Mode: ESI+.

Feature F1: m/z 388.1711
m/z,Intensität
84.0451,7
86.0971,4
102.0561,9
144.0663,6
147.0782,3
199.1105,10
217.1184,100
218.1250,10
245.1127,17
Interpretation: Best ion formula, uncertain: C16H26N3O8+. Confidence 0.58. Observed at 0.6 min.
Peak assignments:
  245.1127 C10H17N2O5+
  217.1184 C9H17N2O4+
  144.0663 C6H10NO3+
  86.0971 C5H12N+
  84.0451 C4H6NO+

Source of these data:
Organism: Zea mays with Bacillus subtilis
Instrument: Q-Exactive
Preparation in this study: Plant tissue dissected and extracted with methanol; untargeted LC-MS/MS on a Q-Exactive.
Material: corn plant tissue
Treatment: Bacillus subtilis inoculation
Extract: methanol
Data set: Corn-Bacillus Interaction V
Repository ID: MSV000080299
